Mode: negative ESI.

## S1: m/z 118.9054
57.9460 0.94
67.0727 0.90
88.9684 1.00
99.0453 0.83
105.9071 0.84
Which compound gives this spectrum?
Reads as inorganic or metal-containing ion. Estimated probability 0.65. tR 942 s. CE 53.

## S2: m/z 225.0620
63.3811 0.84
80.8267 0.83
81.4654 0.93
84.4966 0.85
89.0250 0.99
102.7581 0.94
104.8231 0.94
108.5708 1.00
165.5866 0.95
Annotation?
Tentative composition C8H9N4O4-. This ion alone may not settle the call. Much of the strong signal is not assigned to this ion. tR 942 s. CE 53.

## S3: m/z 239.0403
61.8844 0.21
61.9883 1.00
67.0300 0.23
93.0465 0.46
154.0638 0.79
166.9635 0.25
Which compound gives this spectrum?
Tentative composition C7H12N4NaS2-. This ion alone may not settle the call. Much of the strong signal is not assigned to this ion. tR 962 s. CE 53.

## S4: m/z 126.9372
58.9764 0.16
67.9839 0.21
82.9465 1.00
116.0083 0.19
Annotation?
Reads as inorganic or metal-containing ion. Estimated probability 0.65. tR 949 s. CE 53.

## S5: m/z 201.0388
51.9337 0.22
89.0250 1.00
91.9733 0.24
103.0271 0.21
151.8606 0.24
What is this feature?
Tentative composition C7H6N4NaO2-. This ion alone may not settle the call. Estimated probability 0.90. tR 946 s. CE 53.

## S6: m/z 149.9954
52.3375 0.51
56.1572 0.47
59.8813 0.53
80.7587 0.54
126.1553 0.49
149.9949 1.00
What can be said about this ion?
Reads as inorganic or metal-containing ion. This scan alone may not settle the call. Estimated probability 0.78. tR 962 s. CE 53.

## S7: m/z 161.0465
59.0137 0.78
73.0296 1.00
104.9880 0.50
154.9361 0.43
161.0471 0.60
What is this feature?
Tentative composition C7H5N4O-. This ion alone may not settle the call. tR 959 s. CE 53.

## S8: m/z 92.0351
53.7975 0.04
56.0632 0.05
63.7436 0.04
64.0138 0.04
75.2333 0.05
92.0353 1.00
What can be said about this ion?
Tentative composition C2H6NO3-. This scan alone may not settle the call. tR 962 s. CE 53.

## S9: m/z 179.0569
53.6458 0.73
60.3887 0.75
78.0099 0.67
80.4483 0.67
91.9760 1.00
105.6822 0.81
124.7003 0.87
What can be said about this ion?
Tentative composition C7H7N4O2-. This scan alone may not settle the call. Much of the strong signal is not assigned to this ion. tR 959 s. CE 53.

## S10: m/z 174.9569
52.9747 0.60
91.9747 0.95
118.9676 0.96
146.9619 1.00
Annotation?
Reads as inorganic or metal-containing ion. Estimated probability 0.65. tR 949 s. CE 53.

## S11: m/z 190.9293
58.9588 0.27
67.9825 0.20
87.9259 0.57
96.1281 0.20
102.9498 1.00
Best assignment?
Reads as inorganic or metal-containing ion. This scan alone may not settle the call. Estimated probability 0.78. tR 952 s. CE 53.

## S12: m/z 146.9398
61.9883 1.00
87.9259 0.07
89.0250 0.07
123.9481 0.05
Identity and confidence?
Reads as inorganic or metal-containing ion. This scan alone may not settle the call. Estimated probability 0.78. The spectrum may be mixed. tR 946 s. CE 53.

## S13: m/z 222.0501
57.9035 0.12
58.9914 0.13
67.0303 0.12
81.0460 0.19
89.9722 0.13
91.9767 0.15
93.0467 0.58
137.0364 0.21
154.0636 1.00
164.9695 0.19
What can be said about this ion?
Unknown. tR 962 s. CE 53.

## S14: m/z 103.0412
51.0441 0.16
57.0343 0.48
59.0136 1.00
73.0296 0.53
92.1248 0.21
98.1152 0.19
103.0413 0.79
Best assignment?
No annotation. tR 942 s. CE 53.

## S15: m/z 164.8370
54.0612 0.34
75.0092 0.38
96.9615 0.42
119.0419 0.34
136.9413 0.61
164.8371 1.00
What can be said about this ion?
Reads as inorganic or metal-containing ion. This scan alone may not settle the call. Estimated probability 0.78. The spectrum may be mixed. tR 949 s. CE 53.

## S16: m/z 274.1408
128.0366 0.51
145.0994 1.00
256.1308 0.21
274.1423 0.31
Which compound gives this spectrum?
Tentative composition C11H20N3O5-. Likely class: Carboxylic acids and derivatives. Estimated probability 0.80. tR 952 s. CE 53.

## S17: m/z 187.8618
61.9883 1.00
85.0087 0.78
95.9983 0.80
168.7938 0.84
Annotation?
Reads as inorganic or metal-containing ion. This scan alone may not settle the call. Estimated probability 0.78. tR 949 s. CE 53.

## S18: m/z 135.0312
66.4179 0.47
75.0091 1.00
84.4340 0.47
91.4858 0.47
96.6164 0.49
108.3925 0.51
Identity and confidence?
Tentative composition C5H3N4O-. This scan alone may not settle the call. The spectrum may be mixed. tR 939 s. CE 53.

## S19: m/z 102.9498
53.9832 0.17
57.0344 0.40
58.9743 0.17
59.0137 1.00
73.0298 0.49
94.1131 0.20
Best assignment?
Unknown. The spectrum may be mixed. tR 959 s. CE 53.

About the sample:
Organism: Rattus norvegicus
Instrument: Thermo Q Exactive Orbitrap
Run details: treatment: fluoxetine; dose: 15 mg/kg/day; material: serum; time: 3 weeks treatment; health: control (group housed); chromatography: HILIC; SeQuant ZIC-HILIC (150 x 2.1mm,5um)
Project: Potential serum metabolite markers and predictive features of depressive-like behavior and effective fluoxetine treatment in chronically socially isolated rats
